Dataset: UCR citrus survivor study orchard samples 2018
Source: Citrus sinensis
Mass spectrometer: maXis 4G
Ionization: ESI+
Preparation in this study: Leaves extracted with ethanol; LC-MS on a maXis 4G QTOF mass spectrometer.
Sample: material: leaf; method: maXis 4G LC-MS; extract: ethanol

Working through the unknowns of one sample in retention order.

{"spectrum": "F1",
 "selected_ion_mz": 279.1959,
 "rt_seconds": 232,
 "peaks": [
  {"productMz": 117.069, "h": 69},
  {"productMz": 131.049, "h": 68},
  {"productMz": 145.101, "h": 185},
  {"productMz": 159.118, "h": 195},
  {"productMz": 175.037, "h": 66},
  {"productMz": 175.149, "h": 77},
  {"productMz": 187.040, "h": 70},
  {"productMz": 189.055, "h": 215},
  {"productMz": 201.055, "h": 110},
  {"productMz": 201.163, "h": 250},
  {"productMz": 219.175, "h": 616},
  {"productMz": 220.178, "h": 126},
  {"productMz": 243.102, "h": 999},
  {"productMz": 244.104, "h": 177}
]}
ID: Best ion formula, uncertain: C17H27O3+. Some main peaks are unassigned, so the spectrum may be mixed.

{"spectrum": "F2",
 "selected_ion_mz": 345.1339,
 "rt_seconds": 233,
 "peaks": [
  {"productMz": 125.060, "h": 39},
  {"productMz": 171.044, "h": 120, "ion": "C11H7O2+ (loss of C8H14O4)"},
  {"productMz": 199.037, "h": 103},
  {"productMz": 215.034, "h": 115, "ion": "C12H7O4+ (loss of C7H14O2)"},
  {"productMz": 227.035, "h": 215},
  {"productMz": 227.067, "h": 62},
  {"productMz": 228.037, "h": 71},
  {"productMz": 241.085, "h": 56},
  {"productMz": 258.039, "h": 34},
  {"productMz": 269.082, "h": 999, "ion": "C16H13O4+ (loss of C3H8O2)"},
  {"productMz": 270.082, "h": 118},
  {"productMz": 308.176, "h": 39},
  {"productMz": 325.110, "h": 34},
  {"productMz": 345.135, "h": 842, "ion": "precursor"}
]}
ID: Likely formula C19H20O6 ([M+H]+, ion C19H21O6+). A better scan would help confirm this.

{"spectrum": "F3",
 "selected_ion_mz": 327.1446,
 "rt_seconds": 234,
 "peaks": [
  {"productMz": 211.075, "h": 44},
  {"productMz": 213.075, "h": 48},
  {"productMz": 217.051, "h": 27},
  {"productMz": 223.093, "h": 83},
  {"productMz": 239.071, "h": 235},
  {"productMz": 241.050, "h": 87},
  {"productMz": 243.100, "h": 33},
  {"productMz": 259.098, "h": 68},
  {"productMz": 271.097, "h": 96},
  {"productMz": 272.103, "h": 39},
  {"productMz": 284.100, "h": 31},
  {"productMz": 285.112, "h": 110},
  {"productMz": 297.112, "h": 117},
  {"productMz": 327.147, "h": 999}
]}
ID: Reads as metal adduct ion.

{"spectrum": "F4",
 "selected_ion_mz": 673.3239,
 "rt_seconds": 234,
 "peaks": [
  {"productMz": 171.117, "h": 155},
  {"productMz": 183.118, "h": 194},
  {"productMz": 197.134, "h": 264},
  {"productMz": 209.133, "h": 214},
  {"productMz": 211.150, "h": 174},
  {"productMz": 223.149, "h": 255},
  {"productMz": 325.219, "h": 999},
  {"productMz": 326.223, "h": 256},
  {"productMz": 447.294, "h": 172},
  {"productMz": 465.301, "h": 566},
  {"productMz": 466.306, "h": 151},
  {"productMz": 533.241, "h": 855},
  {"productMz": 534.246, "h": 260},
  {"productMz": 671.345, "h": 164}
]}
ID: Formula candidates: C31H54NaO12S+ (score 0.39, explains 92%). Small ions: 171.117 C13H15+.

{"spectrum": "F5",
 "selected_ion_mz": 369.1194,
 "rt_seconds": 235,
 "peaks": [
  {"productMz": 109.102, "h": 111, "ion": "C8H13+"},
  {"productMz": 147.045, "h": 145, "ion": "C9H7O2+"},
  {"productMz": 148.044, "h": 109},
  {"productMz": 149.027, "h": 85},
  {"productMz": 175.041, "h": 130},
  {"productMz": 204.067, "h": 73},
  {"productMz": 207.066, "h": 999, "ion": "C11H11O4+ (loss of C6H10O5)"},
  {"productMz": 272.056, "h": 76},
  {"productMz": 285.069, "h": 74},
  {"productMz": 297.068, "h": 74},
  {"productMz": 351.111, "h": 242},
  {"productMz": 367.116, "h": 64},
  {"productMz": 367.189, "h": 102},
  {"productMz": 369.119, "h": 195, "ion": "precursor"}
]}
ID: Best ion formula, uncertain: C17H21O9+.

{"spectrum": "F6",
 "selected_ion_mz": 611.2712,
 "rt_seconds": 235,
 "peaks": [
  {"productMz": 119.049, "h": 59, "ion": "C8H7O+"},
  {"productMz": 147.044, "h": 87, "ion": "C9H7O2+"},
  {"productMz": 175.040, "h": 252, "ion": "C10H7O3+"},
  {"productMz": 207.066, "h": 999, "ion": "C11H11O4+"},
  {"productMz": 208.069, "h": 124},
  {"productMz": 319.188, "h": 35},
  {"productMz": 349.143, "h": 94},
  {"productMz": 369.119, "h": 165, "ion": "C17H21O9+"}
]}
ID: Best ion formula, uncertain: C30H43O13+.
Possible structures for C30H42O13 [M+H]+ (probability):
- COc1cc(C=CC(=O)OCC2OC(OC3CC(C)(C)C4(C=CC(C)O)OC4(C)C3O)C(O)C(O)C2O)cc(OC)c1O (in silico), p=0.07
- COc1cc(C=CC(=O)OCC2OC(OC3CC(C)C(O)(C=CC(=O)CO)C(C)(C)C3)C(O)C(O)C2O)cc(OC)c1O (in silico), p=0.03
- other, p=0.90

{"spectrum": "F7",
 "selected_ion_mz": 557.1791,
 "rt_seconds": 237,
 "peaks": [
  {"productMz": 214.122, "h": 81},
  {"productMz": 219.173, "h": 68},
  {"productMz": 259.096, "h": 247, "ion": "C15H15O4+"},
  {"productMz": 281.078, "h": 261, "ion": "C15H14NaO4+"},
  {"productMz": 283.099, "h": 464},
  {"productMz": 284.101, "h": 91},
  {"productMz": 288.087, "h": 97},
  {"productMz": 297.074, "h": 999, "ion": "C15H14NaO5+"},
  {"productMz": 298.076, "h": 211},
  {"productMz": 299.087, "h": 166},
  {"productMz": 301.102, "h": 64, "ion": "C24H13+"},
  {"productMz": 315.087, "h": 288, "ion": "C17H15O6+"},
  {"productMz": 316.087, "h": 99},
  {"productMz": 555.268, "h": 73}
]}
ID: Best ion formula, uncertain: C30H30NaO9+.

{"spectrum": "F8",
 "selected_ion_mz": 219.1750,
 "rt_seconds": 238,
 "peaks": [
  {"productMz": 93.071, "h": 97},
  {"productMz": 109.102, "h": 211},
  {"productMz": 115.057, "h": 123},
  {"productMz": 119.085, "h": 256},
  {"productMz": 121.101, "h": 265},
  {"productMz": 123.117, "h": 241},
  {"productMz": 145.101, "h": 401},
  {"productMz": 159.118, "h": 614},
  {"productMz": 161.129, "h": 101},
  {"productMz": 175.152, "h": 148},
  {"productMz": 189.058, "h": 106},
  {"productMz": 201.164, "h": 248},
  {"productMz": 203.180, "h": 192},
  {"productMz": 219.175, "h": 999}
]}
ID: Composition C15H23O+; not identified further.

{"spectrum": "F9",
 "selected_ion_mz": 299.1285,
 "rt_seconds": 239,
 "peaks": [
  {"productMz": 123.080, "h": 160, "ion": "C8H11O+ (loss of C10H8O3)"},
  {"productMz": 131.049, "h": 305, "ion": "C9H7O+ (loss of C9H12O3)"},
  {"productMz": 175.042, "h": 219},
  {"productMz": 176.044, "h": 226},
  {"productMz": 177.055, "h": 353, "ion": "C10H9O3+ (loss of C8H10O)"},
  {"productMz": 189.056, "h": 999},
  {"productMz": 203.070, "h": 231, "ion": "C12H11O3+ (loss of C6H8O)"},
  {"productMz": 205.052, "h": 292},
  {"productMz": 224.106, "h": 137},
  {"productMz": 255.105, "h": 118},
  {"productMz": 257.117, "h": 946, "ion": "C16H17O3+ (loss of C2H2O)"},
  {"productMz": 281.118, "h": 866, "ion": "C18H17O3+ (loss of H2O)"},
  {"productMz": 282.121, "h": 115},
  {"productMz": 299.130, "h": 230, "ion": "precursor"}
]}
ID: Best ion formula, uncertain: C18H19O4+. A better scan would help confirm this.

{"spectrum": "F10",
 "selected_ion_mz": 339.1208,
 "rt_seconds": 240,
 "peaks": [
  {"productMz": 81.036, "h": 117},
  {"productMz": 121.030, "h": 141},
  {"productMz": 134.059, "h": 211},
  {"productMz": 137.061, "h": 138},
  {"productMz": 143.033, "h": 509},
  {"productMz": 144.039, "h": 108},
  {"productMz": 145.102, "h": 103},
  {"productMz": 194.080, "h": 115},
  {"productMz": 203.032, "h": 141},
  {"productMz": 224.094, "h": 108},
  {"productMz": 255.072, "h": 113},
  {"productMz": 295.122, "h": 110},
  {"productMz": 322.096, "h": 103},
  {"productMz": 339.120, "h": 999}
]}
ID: Best ion formula, uncertain: C18H20NaO5+. A better scan would help confirm this.

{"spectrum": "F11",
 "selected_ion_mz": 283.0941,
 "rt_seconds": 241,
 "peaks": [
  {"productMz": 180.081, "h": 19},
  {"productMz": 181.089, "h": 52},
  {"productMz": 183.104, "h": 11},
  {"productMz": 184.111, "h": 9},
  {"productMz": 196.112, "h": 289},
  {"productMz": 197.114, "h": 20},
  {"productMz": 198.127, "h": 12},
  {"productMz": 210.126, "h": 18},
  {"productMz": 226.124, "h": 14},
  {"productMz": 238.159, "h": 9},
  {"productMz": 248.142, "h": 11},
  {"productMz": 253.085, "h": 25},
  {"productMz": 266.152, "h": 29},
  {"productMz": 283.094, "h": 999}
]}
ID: Composition C15H16NaO4+; not identified further. Another ion of the same compound would help confirm this.

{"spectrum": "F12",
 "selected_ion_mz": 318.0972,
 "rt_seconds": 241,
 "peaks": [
  {"productMz": 177.108, "h": 41},
  {"productMz": 204.065, "h": 44, "ion": "C11H10NO3+ (loss of C5H6O3)"},
  {"productMz": 229.093, "h": 39},
  {"productMz": 242.044, "h": 179},
  {"productMz": 245.028, "h": 175},
  {"productMz": 246.041, "h": 35, "ion": "C12H8NO5+ (loss of C4H8O)"},
  {"productMz": 260.054, "h": 152},
  {"productMz": 283.089, "h": 33},
  {"productMz": 288.049, "h": 648, "ion": "C14H10NO6+ (loss of C2H6)"},
  {"productMz": 289.052, "h": 118},
  {"productMz": 290.055, "h": 36},
  {"productMz": 303.073, "h": 211, "ion": "C15H13NO6+•"},
  {"productMz": 304.081, "h": 48, "ion": "C15H14NO6+ (loss of CH2)"},
  {"productMz": 318.098, "h": 999, "ion": "precursor"}
]}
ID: Likely formula C16H15NO6 ([M+H]+, ion C16H16NO6+). A better scan would help confirm this.
Possible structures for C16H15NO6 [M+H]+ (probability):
- buxifoliadine-H, COc1c(O)ccc2c(=O)c3c(O)cc(O)c(OC)c3n(C)c12, p=0.19
- 1,3,5-trihydroxy-2,4-dimethoxy-10-methylacridin-9-one, COc1c(O)c(OC)c2c(c1O)c(=O)c1cccc(O)c1n2C, p=0.03
- other, p=0.78

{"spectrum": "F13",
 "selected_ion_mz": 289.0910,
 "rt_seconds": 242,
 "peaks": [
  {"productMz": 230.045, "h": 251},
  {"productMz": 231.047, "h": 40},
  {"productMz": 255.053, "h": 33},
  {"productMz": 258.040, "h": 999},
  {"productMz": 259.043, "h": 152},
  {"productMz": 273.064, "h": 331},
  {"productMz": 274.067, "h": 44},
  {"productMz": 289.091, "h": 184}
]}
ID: Best ion formula, uncertain: C15H14NO5+. What was isolated is the M+1 isotope of that ion.

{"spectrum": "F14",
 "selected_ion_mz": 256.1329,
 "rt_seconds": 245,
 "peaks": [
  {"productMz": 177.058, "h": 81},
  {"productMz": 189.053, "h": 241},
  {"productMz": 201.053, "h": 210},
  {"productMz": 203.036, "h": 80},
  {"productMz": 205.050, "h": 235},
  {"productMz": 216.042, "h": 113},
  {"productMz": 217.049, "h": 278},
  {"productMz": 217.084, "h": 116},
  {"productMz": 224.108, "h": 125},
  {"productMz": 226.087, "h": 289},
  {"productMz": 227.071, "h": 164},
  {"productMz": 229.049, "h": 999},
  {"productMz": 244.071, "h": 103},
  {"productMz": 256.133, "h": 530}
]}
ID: Likely calcium adduct ion: CaC10H22N3O2+.

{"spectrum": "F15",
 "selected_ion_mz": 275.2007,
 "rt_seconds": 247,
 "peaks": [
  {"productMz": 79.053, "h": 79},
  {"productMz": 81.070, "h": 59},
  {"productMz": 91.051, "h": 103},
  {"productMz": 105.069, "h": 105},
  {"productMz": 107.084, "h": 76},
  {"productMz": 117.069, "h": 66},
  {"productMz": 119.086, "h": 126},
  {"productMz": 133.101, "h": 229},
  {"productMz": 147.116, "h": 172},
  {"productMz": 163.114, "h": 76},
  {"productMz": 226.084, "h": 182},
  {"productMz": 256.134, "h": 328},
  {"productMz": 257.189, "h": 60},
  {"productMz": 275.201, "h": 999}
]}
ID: Composition C18H27O2+; not identified further.
